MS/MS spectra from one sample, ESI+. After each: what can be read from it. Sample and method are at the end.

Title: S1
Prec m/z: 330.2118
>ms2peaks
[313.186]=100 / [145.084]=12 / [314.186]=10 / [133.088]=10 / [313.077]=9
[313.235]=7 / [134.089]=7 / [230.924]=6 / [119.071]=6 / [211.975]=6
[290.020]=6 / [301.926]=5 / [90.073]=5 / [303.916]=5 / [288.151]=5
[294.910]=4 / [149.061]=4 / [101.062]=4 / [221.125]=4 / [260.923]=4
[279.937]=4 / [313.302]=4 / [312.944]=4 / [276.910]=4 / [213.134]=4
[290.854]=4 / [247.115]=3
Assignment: Ion formula probably C13H32NO8+. Another ion of the same compound would help confirm this. Retention 1.9 min.
Fragment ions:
- 119.071: C5H11O3+
- 133.088: C6H13O3+ loss of C7H19NO5
- 149.061: C9H9O2+ loss of C4H23NO6
- 313.186: C13H29O8+ loss of NH3

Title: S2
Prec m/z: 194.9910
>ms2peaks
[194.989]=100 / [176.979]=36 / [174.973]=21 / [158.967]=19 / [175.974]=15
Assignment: The ion is C6H4NaO6+. This scan alone may not settle the call. Retention 1.8 min.
Possible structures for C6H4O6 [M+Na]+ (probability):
- Tetrahydroxyquinone, O=C1C(O)=C(O)C(=O)C(O)=C1O (13%)
- 3,5-dihydroxy-4-oxo-4H-pyran-2-carboxylic acid, O=C(O)c1occ(O)c(=O)c1O (8%)
- other (79%)

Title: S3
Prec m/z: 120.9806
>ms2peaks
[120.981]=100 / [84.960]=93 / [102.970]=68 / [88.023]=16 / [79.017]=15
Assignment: Losses from the precursor: H2O to 102.970, 2 H2O to 84.960. Formula: undetermined. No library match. Retention 1.5 min.

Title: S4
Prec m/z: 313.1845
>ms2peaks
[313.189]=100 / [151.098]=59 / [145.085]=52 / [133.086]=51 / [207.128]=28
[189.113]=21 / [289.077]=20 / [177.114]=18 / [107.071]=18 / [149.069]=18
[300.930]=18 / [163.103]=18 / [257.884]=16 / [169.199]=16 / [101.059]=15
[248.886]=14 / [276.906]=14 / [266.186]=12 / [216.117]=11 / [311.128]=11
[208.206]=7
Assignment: The ion is C13H29O8+. This scan alone may not settle the call. Retention 1.9 min.

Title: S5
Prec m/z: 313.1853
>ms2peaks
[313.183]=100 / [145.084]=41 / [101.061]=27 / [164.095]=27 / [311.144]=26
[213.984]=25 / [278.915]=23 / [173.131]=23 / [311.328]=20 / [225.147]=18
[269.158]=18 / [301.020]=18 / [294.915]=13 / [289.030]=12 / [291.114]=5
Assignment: The ion is C13H29O8+. This scan alone may not settle the call. Retention 1.8 min.

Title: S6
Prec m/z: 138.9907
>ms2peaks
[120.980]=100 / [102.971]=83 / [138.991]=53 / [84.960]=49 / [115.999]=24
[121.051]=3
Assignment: Likely inorganic or metal-containing ion. Retention 1.5 min.

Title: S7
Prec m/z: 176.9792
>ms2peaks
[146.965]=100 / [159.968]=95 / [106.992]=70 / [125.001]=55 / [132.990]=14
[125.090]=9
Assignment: Likely inorganic or metal-containing ion. This scan alone may not settle the call. Retention 1.4 min.

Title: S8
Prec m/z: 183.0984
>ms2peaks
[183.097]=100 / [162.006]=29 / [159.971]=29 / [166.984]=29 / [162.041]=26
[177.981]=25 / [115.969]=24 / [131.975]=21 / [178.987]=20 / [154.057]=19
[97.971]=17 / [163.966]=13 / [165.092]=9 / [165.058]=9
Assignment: Likely inorganic or metal-containing ion. This scan alone may not settle the call. Retention 1.4 min.

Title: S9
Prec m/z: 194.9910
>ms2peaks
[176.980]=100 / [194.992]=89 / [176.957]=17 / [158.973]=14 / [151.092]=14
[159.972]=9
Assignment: Likely inorganic or metal-containing ion. Retention 1.3 min.

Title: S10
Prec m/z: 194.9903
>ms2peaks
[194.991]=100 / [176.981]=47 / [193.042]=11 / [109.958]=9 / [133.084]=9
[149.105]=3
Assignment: Ion formula probably C6H4NaO6+. Retention 1.6 min.
Possible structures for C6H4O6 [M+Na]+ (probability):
- Tetrahydroxyquinone, O=C1C(O)=C(O)C(=O)C(O)=C1O (28%)
- other (72%)

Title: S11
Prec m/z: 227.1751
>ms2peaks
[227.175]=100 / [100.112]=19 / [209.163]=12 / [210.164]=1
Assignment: C12H23N2O2+; most likely C12H22N2O2 as [M+H]+. No structure assigned. Retention 1.8 min.
Fragment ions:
- 100.112: C6H14N+ loss of C6H9NO2
- 209.163: C12H21N2O+ loss of H2O
- 227.175: C12H23N2O2+ precursor

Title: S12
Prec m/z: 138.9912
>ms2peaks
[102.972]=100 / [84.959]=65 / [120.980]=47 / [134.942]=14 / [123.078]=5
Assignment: Likely calcium adduct ion: CaCH7O5+. Retention 1.6 min.

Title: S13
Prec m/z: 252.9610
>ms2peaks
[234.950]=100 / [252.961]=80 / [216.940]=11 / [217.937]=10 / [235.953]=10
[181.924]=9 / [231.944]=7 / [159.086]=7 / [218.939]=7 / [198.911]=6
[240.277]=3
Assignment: Likely inorganic or metal-containing ion. Retention 1.6 min.

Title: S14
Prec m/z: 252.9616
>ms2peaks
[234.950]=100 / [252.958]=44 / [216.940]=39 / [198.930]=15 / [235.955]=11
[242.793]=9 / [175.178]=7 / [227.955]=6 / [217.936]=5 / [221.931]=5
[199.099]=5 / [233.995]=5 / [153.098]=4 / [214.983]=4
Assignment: Likely inorganic or metal-containing ion. Retention 1.6 min.

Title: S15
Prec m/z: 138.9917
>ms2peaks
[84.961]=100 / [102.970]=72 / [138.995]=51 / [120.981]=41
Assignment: Likely calcium adduct ion: CaCH7O5+. Retention 1.6 min.

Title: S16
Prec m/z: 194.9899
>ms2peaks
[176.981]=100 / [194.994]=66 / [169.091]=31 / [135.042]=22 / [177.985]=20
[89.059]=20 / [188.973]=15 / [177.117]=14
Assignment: Losses from the precursor: H2O to 176.981. Formula: undetermined. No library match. Retention 1.8 min.

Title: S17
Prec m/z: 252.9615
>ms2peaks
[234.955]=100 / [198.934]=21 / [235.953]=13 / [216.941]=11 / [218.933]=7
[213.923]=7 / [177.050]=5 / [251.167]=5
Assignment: Likely inorganic or metal-containing ion. Retention 1.5 min.

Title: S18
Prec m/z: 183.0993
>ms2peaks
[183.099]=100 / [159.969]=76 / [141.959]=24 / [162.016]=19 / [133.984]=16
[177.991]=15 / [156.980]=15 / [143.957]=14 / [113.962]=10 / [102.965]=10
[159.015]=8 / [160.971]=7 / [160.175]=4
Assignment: Likely inorganic or metal-containing ion. This scan alone may not settle the call. Retention 1.4 min.

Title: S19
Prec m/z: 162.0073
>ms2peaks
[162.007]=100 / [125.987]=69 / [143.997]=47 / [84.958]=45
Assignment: Likely inorganic or metal-containing ion. Retention 1.9 min.

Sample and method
Species: Homo sapiens
Acquired on: maXis
Clinical group: healthy
Material: facial skin swab
Method: C18 reverse phase, ESI positive, maXis
Extract: ethanol-water 1:1
Study: Shiseido skin samples
